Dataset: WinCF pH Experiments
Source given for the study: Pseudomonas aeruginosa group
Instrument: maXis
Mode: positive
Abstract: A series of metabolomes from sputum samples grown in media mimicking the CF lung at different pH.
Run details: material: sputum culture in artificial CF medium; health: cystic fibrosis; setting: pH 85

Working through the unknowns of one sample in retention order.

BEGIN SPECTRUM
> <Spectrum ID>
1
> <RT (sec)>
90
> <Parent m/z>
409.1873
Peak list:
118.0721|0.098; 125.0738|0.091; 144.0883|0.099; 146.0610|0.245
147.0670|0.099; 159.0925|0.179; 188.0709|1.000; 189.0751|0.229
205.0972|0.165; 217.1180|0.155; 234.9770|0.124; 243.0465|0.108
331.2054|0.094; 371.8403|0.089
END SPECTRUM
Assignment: Ion C22H25N4O4+, likely [M+H]+ of C22H24N4O4; structure open.
Annotated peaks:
217.1180 = C9H17N2O4+
205.0972 = C11H13N2O2+
188.0709 = C11H10NO2+
159.0925 = C10H11N2+

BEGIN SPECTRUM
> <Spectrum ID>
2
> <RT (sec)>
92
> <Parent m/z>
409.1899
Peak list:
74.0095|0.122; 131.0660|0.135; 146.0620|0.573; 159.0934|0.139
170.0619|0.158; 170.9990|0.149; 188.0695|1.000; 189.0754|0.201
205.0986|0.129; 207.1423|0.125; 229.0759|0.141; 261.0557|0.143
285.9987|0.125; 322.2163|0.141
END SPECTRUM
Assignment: Tentative composition C22H30KN2O3+.

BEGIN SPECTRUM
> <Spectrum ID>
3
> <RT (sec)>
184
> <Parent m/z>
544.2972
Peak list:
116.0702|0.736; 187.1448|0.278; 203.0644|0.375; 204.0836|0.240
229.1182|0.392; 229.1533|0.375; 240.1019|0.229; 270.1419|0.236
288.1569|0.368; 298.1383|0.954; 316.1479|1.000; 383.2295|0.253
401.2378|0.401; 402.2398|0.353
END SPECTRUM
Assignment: Tentative composition C24H42N5O9+.
Annotated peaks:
402.2398 = C22H32N3O4+
401.2378 = C18H33N4O6+
298.1383 = C13H20N3O5+
240.1019 = C15H14NO2+
229.1182 = C10H17N2O4+
203.0644 = C5H9N5O4+•
187.1448 = C9H19N2O2+
116.0702 = C5H10NO2+

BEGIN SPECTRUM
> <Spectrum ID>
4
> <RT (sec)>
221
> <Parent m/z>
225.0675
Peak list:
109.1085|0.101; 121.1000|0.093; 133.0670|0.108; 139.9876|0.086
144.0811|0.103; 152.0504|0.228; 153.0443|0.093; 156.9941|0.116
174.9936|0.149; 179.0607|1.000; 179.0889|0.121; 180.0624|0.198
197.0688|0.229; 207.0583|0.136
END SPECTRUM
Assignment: Ion formula C13H9N2O2+; adduct and structure open. This scan alone may not settle the call.

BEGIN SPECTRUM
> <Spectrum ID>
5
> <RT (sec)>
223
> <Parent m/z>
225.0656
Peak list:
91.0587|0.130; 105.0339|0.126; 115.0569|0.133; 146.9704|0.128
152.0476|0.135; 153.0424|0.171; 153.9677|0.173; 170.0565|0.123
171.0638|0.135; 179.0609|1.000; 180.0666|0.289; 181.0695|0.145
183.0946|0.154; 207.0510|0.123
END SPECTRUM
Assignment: [M+H]+ of C13H8N2O2; best candidate, uncertain: phenazine-1-carboxylic acid, O=C(O)c1cccc2nc3ccccc3nc12. Some main peaks are unassigned, so the spectrum may be mixed.

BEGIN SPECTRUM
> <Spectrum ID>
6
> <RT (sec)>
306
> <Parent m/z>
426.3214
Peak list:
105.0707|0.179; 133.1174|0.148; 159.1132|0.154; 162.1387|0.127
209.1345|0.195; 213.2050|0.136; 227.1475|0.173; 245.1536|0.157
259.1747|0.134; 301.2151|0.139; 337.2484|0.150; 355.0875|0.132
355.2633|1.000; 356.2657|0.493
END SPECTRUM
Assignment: [M+NH4]+ of C24H40O5; probably cholic acid, CC(CCC(=O)O)C1CCC2C3C(O)CC4CC(O)CCC4(C)C3CC(O)C12C or a near isomer. Some main peaks are unassigned, so the spectrum may be mixed.

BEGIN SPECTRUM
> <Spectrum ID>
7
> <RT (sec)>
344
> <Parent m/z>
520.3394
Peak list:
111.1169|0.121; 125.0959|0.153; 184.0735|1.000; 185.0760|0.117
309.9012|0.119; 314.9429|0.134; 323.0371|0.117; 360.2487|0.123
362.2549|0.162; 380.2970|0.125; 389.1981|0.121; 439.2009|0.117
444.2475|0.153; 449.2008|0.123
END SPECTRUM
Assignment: Tentative composition C26H51NO7P+.

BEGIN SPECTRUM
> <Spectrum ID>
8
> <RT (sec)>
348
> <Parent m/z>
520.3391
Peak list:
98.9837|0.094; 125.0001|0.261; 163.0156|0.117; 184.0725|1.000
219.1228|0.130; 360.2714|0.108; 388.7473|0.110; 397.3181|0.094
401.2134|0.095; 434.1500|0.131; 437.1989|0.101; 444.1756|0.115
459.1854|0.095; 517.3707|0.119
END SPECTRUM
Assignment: A weak lead: LPC 18:2, C26H50NO7P, [M+H]+.
Annotated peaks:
184.0725 = C5H15NO4P+
163.0156 = C5H8O4P+
125.0001 = C2H6O4P+
98.9837 = H4O4P+

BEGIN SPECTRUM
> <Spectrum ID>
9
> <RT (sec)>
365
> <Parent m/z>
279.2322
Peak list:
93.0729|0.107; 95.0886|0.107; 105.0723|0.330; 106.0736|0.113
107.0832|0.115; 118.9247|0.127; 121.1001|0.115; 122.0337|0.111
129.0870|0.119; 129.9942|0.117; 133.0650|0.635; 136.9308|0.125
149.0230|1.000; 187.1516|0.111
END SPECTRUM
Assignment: Tentative composition C18H31O2+. Some main peaks are unassigned, so the spectrum may be mixed.

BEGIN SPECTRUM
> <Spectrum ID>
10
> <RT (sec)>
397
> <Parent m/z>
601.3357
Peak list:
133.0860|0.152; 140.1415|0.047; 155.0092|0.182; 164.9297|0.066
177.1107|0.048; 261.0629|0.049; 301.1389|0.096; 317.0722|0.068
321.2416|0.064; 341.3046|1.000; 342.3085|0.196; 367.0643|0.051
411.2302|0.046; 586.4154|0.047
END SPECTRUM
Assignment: Probably LPI 18:0, C27H53O12P, as [M+H]+.
Annotated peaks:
341.3046 = C21H41O3+
321.2416 = C20H33O3+
301.1389 = C11H26O7P+
155.0092 = C3H8O5P+
133.0860 = C6H13O3+

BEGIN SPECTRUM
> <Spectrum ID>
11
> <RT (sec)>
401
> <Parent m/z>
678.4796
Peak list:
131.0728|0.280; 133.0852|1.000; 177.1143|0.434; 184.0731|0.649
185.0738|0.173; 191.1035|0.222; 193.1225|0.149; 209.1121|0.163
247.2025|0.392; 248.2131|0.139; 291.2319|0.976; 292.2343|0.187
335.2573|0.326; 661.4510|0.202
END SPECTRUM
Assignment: Mass differences fit NH3 to 661.4510. Formula: undetermined. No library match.

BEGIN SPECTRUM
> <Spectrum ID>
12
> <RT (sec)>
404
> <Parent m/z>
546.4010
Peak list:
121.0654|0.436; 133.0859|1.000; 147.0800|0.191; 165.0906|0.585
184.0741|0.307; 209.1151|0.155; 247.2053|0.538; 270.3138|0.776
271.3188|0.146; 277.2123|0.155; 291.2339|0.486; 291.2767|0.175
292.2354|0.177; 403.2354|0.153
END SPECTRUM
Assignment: By mass alone: 121.0654 C8H9O+. Formula: undetermined. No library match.

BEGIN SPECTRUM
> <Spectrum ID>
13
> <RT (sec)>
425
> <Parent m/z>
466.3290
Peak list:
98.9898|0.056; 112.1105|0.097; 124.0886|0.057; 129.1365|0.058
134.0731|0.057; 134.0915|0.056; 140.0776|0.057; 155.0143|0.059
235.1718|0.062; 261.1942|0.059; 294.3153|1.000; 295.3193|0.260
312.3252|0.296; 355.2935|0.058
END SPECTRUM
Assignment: Probably LPE O-18:1, C23H48NO6P, as [M+H]+.
Annotated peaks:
312.3252 = C20H42NO+
294.3153 = C20H40N+

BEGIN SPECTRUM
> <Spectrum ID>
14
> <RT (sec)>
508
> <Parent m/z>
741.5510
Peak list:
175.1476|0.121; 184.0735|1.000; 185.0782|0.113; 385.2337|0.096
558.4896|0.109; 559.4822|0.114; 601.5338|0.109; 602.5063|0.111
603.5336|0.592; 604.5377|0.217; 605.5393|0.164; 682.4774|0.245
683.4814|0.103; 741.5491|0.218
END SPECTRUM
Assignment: Mass differences fit C3H9N to 682.4774. Formula: undetermined. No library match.

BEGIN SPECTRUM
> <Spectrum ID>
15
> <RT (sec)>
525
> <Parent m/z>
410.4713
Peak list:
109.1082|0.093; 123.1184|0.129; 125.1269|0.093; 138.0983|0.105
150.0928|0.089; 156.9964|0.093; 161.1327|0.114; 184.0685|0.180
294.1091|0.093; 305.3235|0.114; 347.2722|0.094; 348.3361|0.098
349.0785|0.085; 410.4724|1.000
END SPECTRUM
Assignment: Tentative composition C28H60N+.

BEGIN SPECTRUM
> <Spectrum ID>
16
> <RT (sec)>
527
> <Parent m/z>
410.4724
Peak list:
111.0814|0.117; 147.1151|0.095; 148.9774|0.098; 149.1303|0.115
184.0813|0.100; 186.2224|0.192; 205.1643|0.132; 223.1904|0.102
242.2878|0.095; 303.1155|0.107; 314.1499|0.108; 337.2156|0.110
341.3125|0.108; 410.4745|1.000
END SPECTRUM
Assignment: Tentative composition C28H60N+.

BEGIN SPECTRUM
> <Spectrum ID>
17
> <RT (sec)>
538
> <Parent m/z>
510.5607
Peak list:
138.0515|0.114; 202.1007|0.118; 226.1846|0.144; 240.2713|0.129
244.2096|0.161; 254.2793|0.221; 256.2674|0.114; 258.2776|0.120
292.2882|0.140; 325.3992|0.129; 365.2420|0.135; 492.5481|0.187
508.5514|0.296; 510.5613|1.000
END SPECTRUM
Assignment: Tentative composition C34H72NO+. Some main peaks are unassigned, so the spectrum may be mixed.

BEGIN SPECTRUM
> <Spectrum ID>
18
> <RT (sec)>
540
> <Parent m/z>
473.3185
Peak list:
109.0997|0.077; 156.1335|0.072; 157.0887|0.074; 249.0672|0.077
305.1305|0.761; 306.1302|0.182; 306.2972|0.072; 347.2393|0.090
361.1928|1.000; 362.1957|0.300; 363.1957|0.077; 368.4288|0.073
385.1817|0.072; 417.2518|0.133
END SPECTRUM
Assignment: Tentative composition C31H41N2O2+. This ion alone may not settle the call.

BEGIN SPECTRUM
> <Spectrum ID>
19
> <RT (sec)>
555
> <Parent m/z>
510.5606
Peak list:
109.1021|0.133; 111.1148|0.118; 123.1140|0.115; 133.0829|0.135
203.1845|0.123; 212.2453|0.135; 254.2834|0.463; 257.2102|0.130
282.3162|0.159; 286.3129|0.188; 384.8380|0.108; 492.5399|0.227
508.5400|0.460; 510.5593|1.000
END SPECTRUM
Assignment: Tentative composition C34H72NO+.

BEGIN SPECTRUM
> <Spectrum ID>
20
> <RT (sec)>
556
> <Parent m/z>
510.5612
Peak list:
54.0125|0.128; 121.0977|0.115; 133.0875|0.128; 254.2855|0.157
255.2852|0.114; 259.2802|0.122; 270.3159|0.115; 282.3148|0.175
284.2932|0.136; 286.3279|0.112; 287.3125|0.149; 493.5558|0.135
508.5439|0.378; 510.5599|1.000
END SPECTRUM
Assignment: Tentative composition C34H72NO+.

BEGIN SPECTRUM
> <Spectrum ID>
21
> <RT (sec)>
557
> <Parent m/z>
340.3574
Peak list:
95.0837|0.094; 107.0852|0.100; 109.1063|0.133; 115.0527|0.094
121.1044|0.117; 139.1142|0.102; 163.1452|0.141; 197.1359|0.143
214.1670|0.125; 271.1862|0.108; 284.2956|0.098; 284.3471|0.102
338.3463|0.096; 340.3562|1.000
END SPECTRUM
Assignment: Tentative composition C22H46NO+. This scan alone may not settle the call.

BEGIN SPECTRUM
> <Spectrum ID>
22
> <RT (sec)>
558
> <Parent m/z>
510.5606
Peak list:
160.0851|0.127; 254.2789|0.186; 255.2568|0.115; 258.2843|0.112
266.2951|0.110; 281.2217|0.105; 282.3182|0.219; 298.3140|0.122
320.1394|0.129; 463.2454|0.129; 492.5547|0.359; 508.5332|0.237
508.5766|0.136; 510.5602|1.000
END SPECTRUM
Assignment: Tentative composition C34H72NO+.

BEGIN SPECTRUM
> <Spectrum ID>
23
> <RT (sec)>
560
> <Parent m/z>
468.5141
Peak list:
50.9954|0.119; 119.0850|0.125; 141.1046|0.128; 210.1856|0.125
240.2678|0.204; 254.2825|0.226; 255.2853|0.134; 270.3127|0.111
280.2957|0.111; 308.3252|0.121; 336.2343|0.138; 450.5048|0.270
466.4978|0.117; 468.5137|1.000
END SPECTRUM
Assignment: Tentative composition C31H66NO+.

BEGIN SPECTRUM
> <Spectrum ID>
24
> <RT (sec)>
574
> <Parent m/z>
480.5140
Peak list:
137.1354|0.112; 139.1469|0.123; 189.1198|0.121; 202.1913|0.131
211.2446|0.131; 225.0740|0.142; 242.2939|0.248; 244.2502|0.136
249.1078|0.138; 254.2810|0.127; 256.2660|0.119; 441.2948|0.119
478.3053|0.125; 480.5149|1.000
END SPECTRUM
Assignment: Tentative composition C32H66NO+. This scan alone may not settle the call. Some main peaks are unassigned, so the spectrum may be mixed.

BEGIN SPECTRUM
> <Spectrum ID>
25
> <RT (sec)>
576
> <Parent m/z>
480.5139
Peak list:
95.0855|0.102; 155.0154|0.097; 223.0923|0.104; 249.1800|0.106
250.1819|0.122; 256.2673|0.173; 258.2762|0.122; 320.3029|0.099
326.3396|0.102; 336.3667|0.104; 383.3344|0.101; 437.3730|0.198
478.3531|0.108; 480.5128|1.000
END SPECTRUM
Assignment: Tentative composition C32H66NO+. This scan alone may not settle the call.

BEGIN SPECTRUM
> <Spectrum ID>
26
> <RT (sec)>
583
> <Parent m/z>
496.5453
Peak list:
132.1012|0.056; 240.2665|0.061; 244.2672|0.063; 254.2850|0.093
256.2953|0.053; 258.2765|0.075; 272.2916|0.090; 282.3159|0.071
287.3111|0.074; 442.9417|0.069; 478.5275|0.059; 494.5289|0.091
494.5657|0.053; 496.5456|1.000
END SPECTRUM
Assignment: Tentative composition C33H70NO+.

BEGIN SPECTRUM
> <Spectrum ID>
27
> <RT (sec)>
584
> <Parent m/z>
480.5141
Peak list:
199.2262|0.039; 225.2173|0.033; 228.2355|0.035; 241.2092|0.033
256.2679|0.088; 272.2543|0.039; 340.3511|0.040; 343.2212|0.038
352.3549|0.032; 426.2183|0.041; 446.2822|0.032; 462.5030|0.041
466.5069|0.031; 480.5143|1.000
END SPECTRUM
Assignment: Tentative composition C32H66NO+. This scan alone may not settle the call.

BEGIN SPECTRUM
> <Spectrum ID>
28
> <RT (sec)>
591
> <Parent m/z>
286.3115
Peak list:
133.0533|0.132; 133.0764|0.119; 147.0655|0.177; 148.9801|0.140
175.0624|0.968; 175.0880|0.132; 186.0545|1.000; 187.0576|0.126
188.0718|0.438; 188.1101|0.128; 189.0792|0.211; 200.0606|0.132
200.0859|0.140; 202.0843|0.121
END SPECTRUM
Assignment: Formula: undetermined. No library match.

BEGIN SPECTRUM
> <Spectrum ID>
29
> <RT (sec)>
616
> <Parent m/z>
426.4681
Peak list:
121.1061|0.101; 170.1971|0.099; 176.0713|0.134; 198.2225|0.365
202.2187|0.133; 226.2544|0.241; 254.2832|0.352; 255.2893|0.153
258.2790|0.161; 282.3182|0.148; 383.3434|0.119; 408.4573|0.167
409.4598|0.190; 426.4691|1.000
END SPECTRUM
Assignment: Tentative composition C28H60NO+.
